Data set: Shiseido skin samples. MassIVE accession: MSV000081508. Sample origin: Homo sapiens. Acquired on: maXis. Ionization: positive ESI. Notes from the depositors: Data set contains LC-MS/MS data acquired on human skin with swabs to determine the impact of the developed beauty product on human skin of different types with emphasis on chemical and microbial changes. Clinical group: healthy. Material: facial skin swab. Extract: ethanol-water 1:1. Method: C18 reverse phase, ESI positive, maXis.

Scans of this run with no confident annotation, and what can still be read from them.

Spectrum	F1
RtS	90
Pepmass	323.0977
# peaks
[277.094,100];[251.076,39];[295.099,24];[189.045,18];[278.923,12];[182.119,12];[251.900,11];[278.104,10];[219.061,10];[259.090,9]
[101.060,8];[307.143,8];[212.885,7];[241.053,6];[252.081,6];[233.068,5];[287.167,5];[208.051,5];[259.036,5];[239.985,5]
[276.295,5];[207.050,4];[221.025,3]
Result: Best ion formula, uncertain: C16H16N2NaO4+. Confidence 0.61.
Assigned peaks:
  277.094 C15H14N2NaO2+ (loss of CH2O2)
  219.061 C10H12NaO4+ (loss of C6H4N2)
  101.060 C5H9O2+

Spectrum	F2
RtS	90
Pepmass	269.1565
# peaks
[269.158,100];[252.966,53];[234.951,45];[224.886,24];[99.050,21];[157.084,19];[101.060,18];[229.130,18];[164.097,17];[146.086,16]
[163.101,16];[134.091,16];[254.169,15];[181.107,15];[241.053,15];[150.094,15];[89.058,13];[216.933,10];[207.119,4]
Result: Best ion formula, uncertain: C11H25O7+. A better scan would help confirm this. Much of the strong signal is not assigned to this ion.

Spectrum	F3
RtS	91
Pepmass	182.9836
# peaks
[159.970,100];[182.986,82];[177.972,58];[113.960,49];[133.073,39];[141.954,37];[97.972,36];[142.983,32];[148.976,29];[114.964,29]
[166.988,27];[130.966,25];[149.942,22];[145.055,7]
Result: Reads as inorganic or metal-containing ion. A better scan would help confirm this. Confidence 0.68.

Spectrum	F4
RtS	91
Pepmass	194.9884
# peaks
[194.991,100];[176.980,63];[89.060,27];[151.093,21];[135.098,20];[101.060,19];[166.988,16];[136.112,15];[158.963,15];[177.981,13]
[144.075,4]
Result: The ion is C6H4NaO6+. A better scan would help confirm this.

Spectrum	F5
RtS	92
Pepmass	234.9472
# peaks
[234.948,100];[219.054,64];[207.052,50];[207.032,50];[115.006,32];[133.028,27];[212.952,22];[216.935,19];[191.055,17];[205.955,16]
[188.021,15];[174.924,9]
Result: Losses from the precursor: H2O to 216.935, C2H4O2 to 174.924. Formula: undetermined. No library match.

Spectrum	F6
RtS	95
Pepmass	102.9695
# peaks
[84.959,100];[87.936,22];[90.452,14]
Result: Reads as inorganic or metal-containing ion. A better scan would help confirm this. Confidence 0.78.

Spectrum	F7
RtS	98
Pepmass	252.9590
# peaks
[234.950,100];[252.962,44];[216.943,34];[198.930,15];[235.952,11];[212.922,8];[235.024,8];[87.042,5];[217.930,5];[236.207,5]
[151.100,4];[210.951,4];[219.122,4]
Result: Reads as inorganic or metal-containing ion. Confidence 0.80.

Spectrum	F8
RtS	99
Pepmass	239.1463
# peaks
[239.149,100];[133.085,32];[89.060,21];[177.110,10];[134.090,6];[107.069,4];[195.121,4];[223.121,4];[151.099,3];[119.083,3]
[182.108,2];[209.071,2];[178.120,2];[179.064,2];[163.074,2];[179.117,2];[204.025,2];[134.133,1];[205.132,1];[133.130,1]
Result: [M+H]+ of C10H22O6, probably pentaethylene glycol, OCCOCCOCCOCCOCCO. Class: Organooxygen compounds. A better scan would help confirm this. Confidence 0.82.
Possible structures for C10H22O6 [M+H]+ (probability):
  pentaethylene glycol, OCCOCCOCCOCCOCCO, p=0.82
  none of these, p=0.18
Assigned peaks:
  239.149 C10H23O6+ precursor
  195.121 C8H19O5+ (loss of C2H4O)
  133.085 C6H13O3+ (loss of C4H10O3)
  107.069 C4H11O3+ (loss of C6H12O3)
  89.060 C4H9O2+ (loss of C6H14O4)

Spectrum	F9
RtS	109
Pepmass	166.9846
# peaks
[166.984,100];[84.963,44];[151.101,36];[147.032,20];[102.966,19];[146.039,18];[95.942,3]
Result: Reads as inorganic or metal-containing ion. A better scan would help confirm this. Confidence 0.70.

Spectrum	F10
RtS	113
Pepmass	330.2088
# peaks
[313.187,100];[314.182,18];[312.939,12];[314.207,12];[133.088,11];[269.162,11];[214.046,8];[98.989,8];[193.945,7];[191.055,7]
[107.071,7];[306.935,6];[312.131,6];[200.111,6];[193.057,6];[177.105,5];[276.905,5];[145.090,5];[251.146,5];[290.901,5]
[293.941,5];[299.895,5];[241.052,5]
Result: Best ion formula, uncertain: C20H28NO3+. A better scan would help confirm this.

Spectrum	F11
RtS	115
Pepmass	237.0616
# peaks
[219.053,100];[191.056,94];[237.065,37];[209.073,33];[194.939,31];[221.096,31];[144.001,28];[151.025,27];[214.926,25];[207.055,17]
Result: Reads as metal adduct ion. A better scan would help confirm this. Confidence 0.76.

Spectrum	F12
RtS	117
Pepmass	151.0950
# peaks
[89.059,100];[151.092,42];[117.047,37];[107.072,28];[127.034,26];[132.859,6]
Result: Best ion formula, uncertain: C6H15O4+. A better scan would help confirm this. Confidence 0.62.
Possible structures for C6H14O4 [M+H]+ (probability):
  Triethylene glycol, OCCOCCOCCO, p=0.22
  none of these, p=0.78
Assigned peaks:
  107.072 C4H11O3+ (loss of C2H4O)
  89.059 C4H9O2+ (loss of C2H6O2)

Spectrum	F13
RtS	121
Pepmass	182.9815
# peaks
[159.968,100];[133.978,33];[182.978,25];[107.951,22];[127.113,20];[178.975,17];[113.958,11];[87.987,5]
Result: Reads as inorganic or metal-containing ion. A better scan would help confirm this. Confidence 0.72.

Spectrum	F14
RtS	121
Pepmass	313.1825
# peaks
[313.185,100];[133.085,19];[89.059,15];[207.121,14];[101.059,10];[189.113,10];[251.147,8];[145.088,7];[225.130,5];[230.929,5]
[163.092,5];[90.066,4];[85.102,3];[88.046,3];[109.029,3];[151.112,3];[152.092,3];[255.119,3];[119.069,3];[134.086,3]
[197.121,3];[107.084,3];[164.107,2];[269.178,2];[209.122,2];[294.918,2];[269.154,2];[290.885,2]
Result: Likely formula C13H28O8 ([M+H]+, ion C13H29O8+). Class: Glycerolipids. A better scan would help confirm this. Confidence 0.88.
Possible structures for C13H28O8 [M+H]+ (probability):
  OCCOCCOCCOCC(O)COCCOCCO (in silico), p=0.08
  pentaerythritol ethoxylate (3/4 EO/OH), OCCOCC(COCCO)(COCCO)COCCO, p=0.05
  none of these, p=0.87
Assigned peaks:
  313.185 C13H29O8+ precursor
  251.147 C11H23O6+ (loss of C2H6O2)
  207.121 C9H19O5+ (loss of C4H10O3)
  151.112 C10H15O+ (loss of C3H14O7)
  133.085 C6H13O3+ (loss of C7H16O5)
  119.069 C5H11O3+ (loss of C8H18O5)
  109.029 C6H5O2+
  107.084 C8H11+
  101.059 C5H9O2+
  89.059 C4H9O2+
  85.102 C6H13+

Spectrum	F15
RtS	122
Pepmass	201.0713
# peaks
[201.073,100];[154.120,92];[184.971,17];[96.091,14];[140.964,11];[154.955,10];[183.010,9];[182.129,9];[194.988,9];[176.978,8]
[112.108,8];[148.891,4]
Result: Reads as inorganic or metal-containing ion. A better scan would help confirm this. Confidence 0.68.

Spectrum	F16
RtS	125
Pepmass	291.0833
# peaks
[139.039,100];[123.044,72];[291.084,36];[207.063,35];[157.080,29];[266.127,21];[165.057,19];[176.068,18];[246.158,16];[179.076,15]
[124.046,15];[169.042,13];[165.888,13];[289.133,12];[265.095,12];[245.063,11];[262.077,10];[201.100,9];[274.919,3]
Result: Likely formula C15H14O6 ([M+H]+, ion C15H15O6+). A better scan would help confirm this. Confidence 0.82.
Possible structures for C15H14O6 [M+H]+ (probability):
  epicatechin, Oc1cc(O)c2c(c1)OC(c1ccc(O)c(O)c1)C(O)C2, p=0.21
  3`,4,4`,5,7-Pentahydroxyflavan, Oc1cc(O)c2c(c1)OC(c1ccc(O)c(O)c1)CC2O, p=0.05
  none of these, p=0.74
Assigned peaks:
  291.084 C15H15O6+ precursor
  207.063 C11H11O4+ (loss of C4H4O2)
  139.039 C7H7O3+ (loss of C8H8O3)
  123.044 C7H7O2+ (loss of C8H8O4)

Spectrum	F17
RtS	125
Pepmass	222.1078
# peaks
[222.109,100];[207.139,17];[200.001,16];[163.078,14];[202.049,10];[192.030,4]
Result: Best ion formula, uncertain: C10H17NNaO3+. This ion alone may not settle the call.

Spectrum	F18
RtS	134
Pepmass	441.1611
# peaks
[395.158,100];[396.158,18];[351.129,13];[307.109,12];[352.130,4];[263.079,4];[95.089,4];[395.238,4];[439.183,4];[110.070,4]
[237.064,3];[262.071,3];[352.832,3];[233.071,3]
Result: Losses from the precursor: CH2O2 to 395.158. Candidate ion formulas, none certain: C22H25N4O4S+ 0.10. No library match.

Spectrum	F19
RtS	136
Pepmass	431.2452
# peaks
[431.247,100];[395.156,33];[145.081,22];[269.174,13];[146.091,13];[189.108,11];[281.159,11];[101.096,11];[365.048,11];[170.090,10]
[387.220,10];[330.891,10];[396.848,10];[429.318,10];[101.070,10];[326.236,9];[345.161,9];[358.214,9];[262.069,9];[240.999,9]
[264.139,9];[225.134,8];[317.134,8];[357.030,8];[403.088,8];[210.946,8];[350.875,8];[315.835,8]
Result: Low-mass fragments fit 146.091 C5H12N3O2+, 101.070 C4H9N2O+. Formula: undetermined. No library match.
